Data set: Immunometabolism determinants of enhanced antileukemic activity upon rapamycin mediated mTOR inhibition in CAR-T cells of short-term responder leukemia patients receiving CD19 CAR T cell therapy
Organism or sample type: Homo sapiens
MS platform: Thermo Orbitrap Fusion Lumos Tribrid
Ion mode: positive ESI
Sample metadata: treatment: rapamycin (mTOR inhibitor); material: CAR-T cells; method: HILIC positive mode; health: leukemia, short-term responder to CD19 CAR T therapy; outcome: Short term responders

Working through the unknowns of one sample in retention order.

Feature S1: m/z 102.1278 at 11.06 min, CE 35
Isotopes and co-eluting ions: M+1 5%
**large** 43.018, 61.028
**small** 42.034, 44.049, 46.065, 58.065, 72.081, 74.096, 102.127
Composition C6H16N+; not identified further. Some main peaks are unassigned, so the spectrum may be mixed.

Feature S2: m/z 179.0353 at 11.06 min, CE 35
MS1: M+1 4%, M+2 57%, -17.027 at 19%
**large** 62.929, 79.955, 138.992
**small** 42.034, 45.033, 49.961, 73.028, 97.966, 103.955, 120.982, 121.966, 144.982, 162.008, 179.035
Likely inorganic or metal-containing ion. A better scan would help confirm this.

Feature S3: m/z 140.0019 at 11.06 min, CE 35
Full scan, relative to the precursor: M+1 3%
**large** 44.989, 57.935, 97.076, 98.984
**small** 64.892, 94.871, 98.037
Likely inorganic or metal-containing ion.

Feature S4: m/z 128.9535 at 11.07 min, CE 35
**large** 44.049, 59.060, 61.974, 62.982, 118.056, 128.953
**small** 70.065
Not annotated.

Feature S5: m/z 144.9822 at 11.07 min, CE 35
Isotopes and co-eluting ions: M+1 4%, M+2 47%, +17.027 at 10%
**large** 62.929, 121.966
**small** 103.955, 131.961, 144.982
Likely inorganic or metal-containing ion.

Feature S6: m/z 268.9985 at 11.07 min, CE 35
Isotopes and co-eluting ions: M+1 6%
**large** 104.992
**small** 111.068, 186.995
Likely salt cluster ion: C6H9O6Na4+. A better scan would help confirm this.

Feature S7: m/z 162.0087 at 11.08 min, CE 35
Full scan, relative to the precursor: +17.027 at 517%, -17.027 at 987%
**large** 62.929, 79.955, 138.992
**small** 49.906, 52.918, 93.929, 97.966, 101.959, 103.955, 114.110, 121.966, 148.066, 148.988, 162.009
Likely inorganic or metal-containing ion.

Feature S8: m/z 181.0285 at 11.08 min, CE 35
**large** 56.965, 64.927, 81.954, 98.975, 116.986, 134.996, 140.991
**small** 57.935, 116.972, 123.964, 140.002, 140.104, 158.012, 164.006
Likely inorganic or metal-containing ion. The spectrum may be mixed.

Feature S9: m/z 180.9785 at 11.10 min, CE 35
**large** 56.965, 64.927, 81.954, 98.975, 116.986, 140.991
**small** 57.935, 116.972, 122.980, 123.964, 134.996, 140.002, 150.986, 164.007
Likely inorganic or metal-containing ion. The spectrum may be mixed.

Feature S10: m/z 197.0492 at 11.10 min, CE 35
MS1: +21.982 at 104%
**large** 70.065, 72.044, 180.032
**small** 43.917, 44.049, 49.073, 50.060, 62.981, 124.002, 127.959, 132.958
By mass alone: 70.065 C4H8N+, 44.049 C2H6N+.

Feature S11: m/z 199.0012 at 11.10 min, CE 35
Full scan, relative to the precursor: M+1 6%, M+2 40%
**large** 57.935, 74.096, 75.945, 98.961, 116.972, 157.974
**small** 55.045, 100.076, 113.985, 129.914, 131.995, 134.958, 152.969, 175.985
Likely nickel adduct ion: NiC6H9N2O2+.

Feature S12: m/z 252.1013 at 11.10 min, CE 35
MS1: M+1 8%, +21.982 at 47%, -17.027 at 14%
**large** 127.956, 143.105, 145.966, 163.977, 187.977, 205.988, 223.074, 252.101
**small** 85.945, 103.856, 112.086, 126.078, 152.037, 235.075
Precursor loses NH3 to 235.075. By mass alone: 112.086 C5H10N3+.

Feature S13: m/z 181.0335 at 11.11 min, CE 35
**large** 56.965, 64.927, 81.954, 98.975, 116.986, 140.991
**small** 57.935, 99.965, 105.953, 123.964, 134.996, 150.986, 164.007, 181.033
Likely inorganic or metal-containing ion. The spectrum may be mixed.

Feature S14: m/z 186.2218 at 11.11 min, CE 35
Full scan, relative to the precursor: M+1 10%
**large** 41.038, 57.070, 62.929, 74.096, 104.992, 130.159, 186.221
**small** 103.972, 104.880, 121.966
Composition C12H28N+; not identified further. Class: Organonitrogen compounds.
Fragment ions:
41.038: C3H5+
57.070: C4H9+
74.096: C4H12N+
130.159: C8H20N+
186.221: C12H28N+ (precursor)

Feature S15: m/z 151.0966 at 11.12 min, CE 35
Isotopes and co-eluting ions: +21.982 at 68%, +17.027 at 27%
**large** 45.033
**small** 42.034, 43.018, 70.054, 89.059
Tentatively Triethylene glycol, OCCOCCOCCO (C6H14O4, [M+H]+). Class: Organooxygen compounds.
Candidates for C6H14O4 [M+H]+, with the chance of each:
Triethylene glycol, OCCOCCOCCO 0.56
not listed 0.44
Fragment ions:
43.018: C2H3O+
45.033: C2H5O+
89.059: C4H9O2+

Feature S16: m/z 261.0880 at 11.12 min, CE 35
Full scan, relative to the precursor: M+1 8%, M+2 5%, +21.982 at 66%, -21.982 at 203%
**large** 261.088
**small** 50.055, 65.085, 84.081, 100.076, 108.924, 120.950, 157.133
C8H18N2O4S, seen as [M+Na]+; assigned to 4-(2-Hydroxyethyl)-1-piperazineethanesulfonic acid, O=S(=O)(O)CCN1CCN(CCO)CC1. Class: Diazinanes. A better scan would help confirm this.
Candidates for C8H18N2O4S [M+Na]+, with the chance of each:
4-(2-Hydroxyethyl)-1-piperazineethanesulfonic acid, O=S(=O)(O)CCN1CCN(CCO)CC1 0.91
not listed 0.09
Fragment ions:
84.081: C5H10N+
100.076: C5H10NO+
157.133: C8H17N2O+ (*CCN1CCN(CCO)CC1)
261.088: C8H18N2NaO4S+ (precursor)

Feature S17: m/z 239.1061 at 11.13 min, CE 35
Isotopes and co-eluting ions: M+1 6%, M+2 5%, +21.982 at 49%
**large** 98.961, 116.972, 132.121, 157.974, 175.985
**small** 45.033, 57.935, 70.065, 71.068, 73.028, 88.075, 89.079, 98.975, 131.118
Ion formula probably C8H19N2O4S+. Some main peaks are unassigned, so the spectrum may be mixed.

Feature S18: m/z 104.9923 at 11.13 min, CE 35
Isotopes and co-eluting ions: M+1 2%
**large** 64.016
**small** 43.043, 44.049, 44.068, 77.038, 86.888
Not annotated.

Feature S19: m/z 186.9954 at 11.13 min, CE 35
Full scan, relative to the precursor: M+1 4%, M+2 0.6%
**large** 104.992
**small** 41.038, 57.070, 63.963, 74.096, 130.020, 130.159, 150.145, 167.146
No annotation.

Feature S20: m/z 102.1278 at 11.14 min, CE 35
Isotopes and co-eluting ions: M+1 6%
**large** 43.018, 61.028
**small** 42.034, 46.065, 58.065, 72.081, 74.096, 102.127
Composition C6H16N+; not identified further. Some main peaks are unassigned, so the spectrum may be mixed.

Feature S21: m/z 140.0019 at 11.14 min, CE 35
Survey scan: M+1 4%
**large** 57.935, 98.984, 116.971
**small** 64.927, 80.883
Likely inorganic or metal-containing ion.

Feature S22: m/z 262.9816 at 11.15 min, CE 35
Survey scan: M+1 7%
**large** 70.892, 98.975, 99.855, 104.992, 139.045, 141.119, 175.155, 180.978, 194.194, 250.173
Likely inorganic or metal-containing ion. A better scan would help confirm this.

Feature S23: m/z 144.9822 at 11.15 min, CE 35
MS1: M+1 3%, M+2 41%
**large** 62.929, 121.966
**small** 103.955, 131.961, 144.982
Likely inorganic or metal-containing ion.

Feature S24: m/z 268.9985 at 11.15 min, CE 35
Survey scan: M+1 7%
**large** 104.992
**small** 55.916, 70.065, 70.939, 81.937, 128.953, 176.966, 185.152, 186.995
Likely salt cluster ion: C6H9O6Na4+.

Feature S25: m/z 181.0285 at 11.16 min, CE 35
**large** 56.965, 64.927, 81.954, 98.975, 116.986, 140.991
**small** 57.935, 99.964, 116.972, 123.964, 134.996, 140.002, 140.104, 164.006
Likely inorganic or metal-containing ion. The spectrum may be mixed.

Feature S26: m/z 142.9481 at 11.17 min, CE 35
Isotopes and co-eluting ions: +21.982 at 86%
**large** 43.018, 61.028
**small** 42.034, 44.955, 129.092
No confident match or formula.

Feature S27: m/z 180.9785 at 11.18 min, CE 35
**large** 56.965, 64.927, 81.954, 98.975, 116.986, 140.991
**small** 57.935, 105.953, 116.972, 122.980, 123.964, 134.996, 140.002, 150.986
Likely inorganic or metal-containing ion. The spectrum may be mixed.

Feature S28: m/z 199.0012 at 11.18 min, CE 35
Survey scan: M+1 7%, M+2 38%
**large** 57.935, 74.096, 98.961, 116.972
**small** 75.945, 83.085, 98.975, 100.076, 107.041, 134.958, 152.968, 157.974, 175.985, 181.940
Likely inorganic or metal-containing ion.

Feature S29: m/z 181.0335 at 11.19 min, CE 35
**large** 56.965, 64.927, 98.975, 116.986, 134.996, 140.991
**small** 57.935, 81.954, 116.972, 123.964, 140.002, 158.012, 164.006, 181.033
Likely inorganic or metal-containing ion. The spectrum may be mixed.
